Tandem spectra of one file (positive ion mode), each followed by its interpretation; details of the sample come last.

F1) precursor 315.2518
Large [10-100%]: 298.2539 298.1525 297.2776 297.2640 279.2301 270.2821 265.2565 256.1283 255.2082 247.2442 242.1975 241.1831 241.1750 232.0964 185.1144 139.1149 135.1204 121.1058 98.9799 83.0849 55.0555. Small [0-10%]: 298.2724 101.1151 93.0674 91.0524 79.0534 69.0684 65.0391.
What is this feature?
Neutral losses: 2 H2O to 279.2301. Small ions: 83.0849 C6H11+, 65.0391 C5H5+. Formula: undetermined. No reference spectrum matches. RT 2.4 min.

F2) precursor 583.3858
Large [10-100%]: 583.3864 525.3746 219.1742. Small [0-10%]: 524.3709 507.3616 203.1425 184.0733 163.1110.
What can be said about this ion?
Ion formula probably C33H51N4O5+. Confidence 0.57. RT 2.4 min.
Ranked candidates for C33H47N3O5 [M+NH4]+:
CC(C)(C)c1cc(Cn2c(=O)[nH]c(=O)n(Cc3cc(C(C)(C)C)c(O)c(C(C)(C)C)c3)c2=O)cc(C(C)(C)C)c1O: 46%
something else: 54%
Peak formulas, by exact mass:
219.1742 = C15H23O+
583.3864 = C33H51N4O5+ (precursor)

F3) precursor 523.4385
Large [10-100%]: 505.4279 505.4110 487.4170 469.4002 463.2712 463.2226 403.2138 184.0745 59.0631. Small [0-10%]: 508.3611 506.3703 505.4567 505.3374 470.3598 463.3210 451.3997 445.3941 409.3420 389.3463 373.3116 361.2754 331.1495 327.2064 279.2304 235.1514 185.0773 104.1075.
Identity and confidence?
Ion formula probably C32H59O5+. This scan alone may not settle the call. RT 2.4 min.

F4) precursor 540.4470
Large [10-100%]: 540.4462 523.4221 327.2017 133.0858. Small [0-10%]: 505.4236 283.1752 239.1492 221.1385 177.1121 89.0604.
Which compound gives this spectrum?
C28H62NO8+; most likely C28H58O8 as [M+NH4]+. No structure assigned. Confidence 0.87. RT 2.4 min.
Ranked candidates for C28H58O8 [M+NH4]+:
CCCCCCCCCCCCCCOCCOCCOCCOCCOCCOCCOCCO: 26%
CCCCCCCCCCCCC(C)OCCOCCOCCOCCOCCOCCOCCO (in silico): 6%
something else: 68%
Peak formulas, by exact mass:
283.1752 = C12H27O7+
327.2017 = C14H31O8+
523.4221 = C28H59O8+ loss of NH3
540.4462 = C28H62NO8+ (precursor)

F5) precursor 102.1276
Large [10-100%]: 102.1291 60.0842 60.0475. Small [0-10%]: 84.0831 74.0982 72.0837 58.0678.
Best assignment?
Ion formula probably C6H16N+. RT 2.3 min.

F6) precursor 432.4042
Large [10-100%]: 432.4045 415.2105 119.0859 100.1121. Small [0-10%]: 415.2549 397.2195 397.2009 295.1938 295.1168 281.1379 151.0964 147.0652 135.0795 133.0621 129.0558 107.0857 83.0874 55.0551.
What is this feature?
Ion formula probably C25H54NO4+. Confidence 0.58. RT 2.2 min.
Peak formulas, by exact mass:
100.1121 = C6H14N+
119.0859 = C9H11+
135.0795 = C9H11O+
432.4045 = C25H54NO4+ (precursor)

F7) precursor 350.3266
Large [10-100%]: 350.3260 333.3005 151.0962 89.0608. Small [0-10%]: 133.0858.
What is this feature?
Tentatively 2-[2-(2-tridecoxyethoxy)ethoxy]ethanol, CCCCCCCCCCCCCOCCOCCOCCO or a related isomer (C19H40O4, [M+NH4]+). Likely class: Organooxygen compounds. Confidence 0.51. RT 2.2 min.
Ranked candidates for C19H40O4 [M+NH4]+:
2-[2-(2-tridecoxyethoxy)ethoxy]ethanol, CCCCCCCCCCCCCOCCOCCOCCO: 51%
something else: 49%
Peak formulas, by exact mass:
151.0962 = C6H15O4+
333.3005 = C19H41O4+ loss of NH3
350.3260 = C19H44NO4+ (precursor)

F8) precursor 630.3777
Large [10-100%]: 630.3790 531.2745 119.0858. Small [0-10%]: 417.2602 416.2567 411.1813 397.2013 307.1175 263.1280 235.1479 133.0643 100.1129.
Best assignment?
Small ions: 119.0858 C9H11+, 100.1129 C6H14N+. Candidate ion formulas, none certain: C39H52NO6+ (score 0.36, explains 85%). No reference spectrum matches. RT 2.3 min.

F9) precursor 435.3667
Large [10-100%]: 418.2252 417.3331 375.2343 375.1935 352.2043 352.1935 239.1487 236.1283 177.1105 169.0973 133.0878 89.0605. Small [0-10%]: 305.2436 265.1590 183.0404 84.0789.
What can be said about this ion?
Ion formula probably C24H51O6+. This scan alone may not settle the call. RT 2.5 min.

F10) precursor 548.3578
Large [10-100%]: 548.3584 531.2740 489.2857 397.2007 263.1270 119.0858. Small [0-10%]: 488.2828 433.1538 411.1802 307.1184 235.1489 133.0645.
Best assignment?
Ion formula probably C26H54NNaO7P+. What was isolated is the M+2 isotope of that ion. RT 2.4 min.

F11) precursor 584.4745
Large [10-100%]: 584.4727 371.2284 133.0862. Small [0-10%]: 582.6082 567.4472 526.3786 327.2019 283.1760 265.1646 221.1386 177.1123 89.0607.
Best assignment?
Tentatively CCCCCCCCCCCCCCOCCOCCOCCOCCOCCOCCOCCOCCO or a related isomer (C30H62O9, [M+NH4]+). Likely class: Organooxygen compounds. Confidence 0.51. RT 2.3 min.
Ranked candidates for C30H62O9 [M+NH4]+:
CCCCCCCCCCCCCCOCCOCCOCCOCCOCCOCCOCCOCCO: 39%
CCCCCCCCCCCCC(C)OCCOCCOCCOCCOCCOCCOCCOCCO (in silico): 5%
something else: 56%
Peak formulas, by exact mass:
89.0607 = C4H9O2+
133.0862 = C6H13O3+
177.1123 = C8H17O4+
221.1386 = C10H21O5+
283.1760 = C12H27O7+
327.2019 = C14H31O8+
371.2284 = C16H35O9+
567.4472 = C30H63O9+ loss of NH3
584.4727 = C30H66NO9+ (precursor)

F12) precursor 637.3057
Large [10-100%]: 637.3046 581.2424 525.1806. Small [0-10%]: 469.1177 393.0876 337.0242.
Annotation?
Ion formula probably C33H51O8P2+. Another ion of the same compound would help confirm this. Confidence 0.74. RT 2.5 min.
Peak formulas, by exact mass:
393.0876 = C15H23O8P2+
469.1177 = C21H27O8P2+
525.1806 = C25H35O8P2+
581.2424 = C29H43O8P2+ loss of C4H8
637.3046 = C33H51O8P2+ (precursor)

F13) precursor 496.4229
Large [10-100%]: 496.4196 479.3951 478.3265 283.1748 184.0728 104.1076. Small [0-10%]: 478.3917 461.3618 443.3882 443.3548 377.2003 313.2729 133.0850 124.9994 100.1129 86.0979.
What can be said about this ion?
Neutral losses: NH3 to 479.3951. Small ions: 104.1076 C5H14NO+. Formula: undetermined. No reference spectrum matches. RT 2.3 min.

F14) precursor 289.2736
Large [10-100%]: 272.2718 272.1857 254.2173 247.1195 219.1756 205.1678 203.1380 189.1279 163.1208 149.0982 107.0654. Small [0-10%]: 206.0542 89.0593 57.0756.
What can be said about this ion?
Ion formula probably C17H37O3+. This scan alone may not settle the call. RT 2.4 min.

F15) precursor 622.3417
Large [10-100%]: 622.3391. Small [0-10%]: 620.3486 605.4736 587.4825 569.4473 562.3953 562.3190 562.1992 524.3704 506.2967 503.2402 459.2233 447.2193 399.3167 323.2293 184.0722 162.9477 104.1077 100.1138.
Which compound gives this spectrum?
Neutral losses: C2H4O2 to 562.3190. Small ions: 104.1077 C5H14NO+. Formula: undetermined. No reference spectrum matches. RT 2.4 min.

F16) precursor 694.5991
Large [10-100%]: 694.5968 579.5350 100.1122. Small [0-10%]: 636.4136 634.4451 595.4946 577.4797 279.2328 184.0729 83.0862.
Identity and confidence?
Small ions: 100.1122 C6H14N+, 83.0862 C6H11+. Formula: undetermined. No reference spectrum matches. RT 2.3 min.

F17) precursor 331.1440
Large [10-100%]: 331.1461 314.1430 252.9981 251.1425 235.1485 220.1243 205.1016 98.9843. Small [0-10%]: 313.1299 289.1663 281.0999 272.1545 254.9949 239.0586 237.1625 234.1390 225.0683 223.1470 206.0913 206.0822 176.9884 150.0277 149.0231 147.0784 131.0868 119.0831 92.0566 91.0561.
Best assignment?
Candidate ion formulas, none certain: C19H24O3P+ (score 0.12, explains 65%). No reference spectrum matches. RT 2.4 min.

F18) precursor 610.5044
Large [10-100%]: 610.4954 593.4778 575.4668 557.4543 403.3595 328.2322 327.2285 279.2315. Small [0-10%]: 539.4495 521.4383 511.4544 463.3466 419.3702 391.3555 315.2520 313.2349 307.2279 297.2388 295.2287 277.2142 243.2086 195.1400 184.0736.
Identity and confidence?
Neutral losses: NH3 to 593.4778, H2O + NH3 to 575.4668. Formula: undetermined. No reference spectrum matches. RT 2.4 min.

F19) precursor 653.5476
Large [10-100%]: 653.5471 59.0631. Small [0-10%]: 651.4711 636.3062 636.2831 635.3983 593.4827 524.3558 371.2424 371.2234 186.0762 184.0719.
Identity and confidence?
Ion formula probably C38H73N2O6+. Another ion of the same compound would help confirm this. RT 2.4 min.

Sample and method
Run type: pooled QC
Method: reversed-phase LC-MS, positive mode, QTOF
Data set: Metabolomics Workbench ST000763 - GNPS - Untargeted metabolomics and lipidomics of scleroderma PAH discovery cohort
